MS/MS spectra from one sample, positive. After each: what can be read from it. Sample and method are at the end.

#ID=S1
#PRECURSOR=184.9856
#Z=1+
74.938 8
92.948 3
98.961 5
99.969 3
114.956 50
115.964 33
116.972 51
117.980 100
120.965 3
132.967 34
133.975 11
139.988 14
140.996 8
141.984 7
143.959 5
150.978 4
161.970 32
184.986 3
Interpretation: Reads as inorganic or metal-containing ion. RT = 5.7 min

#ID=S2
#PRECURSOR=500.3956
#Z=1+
71.086 6 = C5H11+
81.070 27 = C6H9+
95.086 6 = C7H11+
101.060 12 = C5H9O2+
109.101 10 = C8H13+
125.060 8 = C7H9O2+
129.055 7 = C6H9O3+
149.096 21 = C10H13O+
163.112 12 = C11H15O+
167.107 24 = C10H15O2+
191.107 22 = C12H15O2+
209.117 77 = C12H17O3+
210.121 12
227.129 7 = C12H19O4+
459.324 100
460.328 33
465.358 53 = C28H49O5+
466.360 17
Interpretation: C28H54NO6+; most likely C28H50O6 as [M+NH4]+. No structure assigned. RT = 5.5 min

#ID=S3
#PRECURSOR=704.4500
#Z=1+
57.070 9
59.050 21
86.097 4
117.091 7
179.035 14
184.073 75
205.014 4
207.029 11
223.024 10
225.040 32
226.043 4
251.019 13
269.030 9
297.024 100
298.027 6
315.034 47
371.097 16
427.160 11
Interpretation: Formula candidates: C36H67NO10P+ (97% of fragment height). Assuming C36H67NO10P+: fragments: 251.019 C11H7O7+, 225.040 C10H9O6+, 223.024 C10H7O6+, 207.029 C10H7O5+, 184.073 C5H15NO4P+, 179.035 C9H7O4+, 117.091 C6H13O2+, 59.050 C3H7O+, 57.070 C4H9+. RT = 5.6 min

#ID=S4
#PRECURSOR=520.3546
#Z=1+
57.070 13 = C4H9+
59.050 11 = C3H7O+
89.060 7
197.153 3
251.047 33 = C12H12O4P+
307.109 54 = C16H20O4P+
308.111 9
361.193 9 = C21H30O3P+
362.196 15
363.172 100 = C20H28O4P+
364.177 18
418.260 9
419.234 42 = C24H36O4P+
420.238 14
474.322 10
475.295 15
476.300 4
492.404 10
Interpretation: [M+NH4]+ of C30H47O4P; best candidate, uncertain: bis(2,4-ditert-butylphenyl) ethyl phosphate, CCOP(=O)(Oc1ccc(C(C)(C)C)cc1C(C)(C)C)Oc1ccc(C(C)(C)C)cc1C(C)(C)C. RT = 5.7 min.
Ranked candidates for C30H47O4P [M+NH4]+: bis(2,4-ditert-butylphenyl) ethyl phosphate, CCOP(=O)(Oc1ccc(C(C)(C)C)cc1C(C)(C)C)Oc1ccc(C(C)(C)C)cc1C(C)(C)C (64%); other (36%)

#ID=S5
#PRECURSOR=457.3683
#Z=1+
69.070 7 = C5H9+
81.070 23 = C6H9+
83.086 7 = C6H11+
95.086 31 = C7H11+
107.085 7 = C8H11+
109.101 11 = C8H13+
119.086 7 = C9H11+
121.101 6 = C9H13+
137.133 16 = C10H17+
175.148 11 = C13H19+
243.211 10 = C18H27+
301.218 9 = C20H29O2+
403.461 6
433.389 6
438.234 6
439.357 100 = C30H47O2+
440.361 34
457.367 12 = C30H49O3+ (precursor)
Interpretation: [M+H]+ of C30H48O3, probably Bryonolic acid, CC1(C(=O)O)CCC2(C)CCC3(C)C4=C(CCC3(C)C2C1)C1(C)CCC(O)C(C)(C)C1CC4. Class: Organooxygen compounds. RT = 5.6 min.
Ranked candidates for C30H48O3 [M+H]+: Bryonolic acid, CC1(C(=O)O)CCC2(C)CCC3(C)C4=C(CCC3(C)C2C1)C1(C)CCC(O)C(C)(C)C1CC4 (71%); Masticadienolic acid, CC(=CCCC(C)C1CCC2(C)C3=CCC4C(C)(C)C(O)CCC4(C)C3CCC12C)C(=O)O (3%); other (26%)

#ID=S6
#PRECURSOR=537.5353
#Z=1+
101.071 4
254.247 1
281.295 32 = C18H37N2+
282.278 100 = C18H36NO+
283.282 18
299.305 24 = C18H39N2O+
300.308 5
310.309 1
497.281 1
537.536 5 = C34H69N2O2+ (precursor)
Interpretation: Tentatively N-[2-(hexadecanoylamino)ethyl]hexadecanamide, CCCCCCCCCCCCCCCC(=O)NCCNC(=O)CCCCCCCCCCCCCCC or a related isomer (C34H68N2O2, [M+H]+). Class: Fatty Acyls. RT = 5.6 min.
Ranked candidates for C34H68N2O2 [M+H]+: N-[2-(hexadecanoylamino)ethyl]hexadecanamide, CCCCCCCCCCCCCCCC(=O)NCCNC(=O)CCCCCCCCCCCCCCC (68%); other (32%)

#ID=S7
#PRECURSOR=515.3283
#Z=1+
57.070 35 = C4H9+
71.086 6 = C5H11+
81.070 13 = C6H9+
95.086 5 = C7H11+
197.036 7 = C9H10O3P+
251.046 30 = C12H12O4P+
255.087 4
291.078 46 = C15H16O4P+
307.110 44 = C16H20O4P+
347.140 61 = C19H24O4P+
348.143 7
363.172 92 = C20H28O4P+
403.204 100 = C23H32O4P+
404.207 25
419.234 31 = C24H36O4P+
459.265 51 = C27H40O4P+
460.270 15
515.327 7 = C31H48O4P+ (precursor)
Interpretation: C31H48O4P+; most likely C31H47O4P as [M+H]+. No structure assigned. RT = 5.6 min.
Ranked candidates for C31H47O4P [M+H]+: C=C(C)OP(=O)(Oc1ccc(C(C)(C)C)cc1C(C)(C)C)Oc1ccc(C(C)(C)C)cc1C(C)(C)C (in silico) (15%); CC=COP(=O)(Oc1ccc(C(C)(C)C)cc1C(C)(C)C)Oc1ccc(C(C)(C)C)cc1C(C)(C)C (in silico) (3%); other (82%)

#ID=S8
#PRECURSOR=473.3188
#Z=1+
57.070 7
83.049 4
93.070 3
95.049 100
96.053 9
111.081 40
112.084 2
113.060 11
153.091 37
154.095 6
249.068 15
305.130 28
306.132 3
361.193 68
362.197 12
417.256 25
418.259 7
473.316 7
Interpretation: The ion is C29H46O3P+. A better scan would help confirm this. RT = 5.7 min

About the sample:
Species: Homo sapiens
Mass spectrometer: Q Exactive
Material: feces
Time: day 1
Method: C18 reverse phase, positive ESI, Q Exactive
Extract: ethanol-water (9:1)
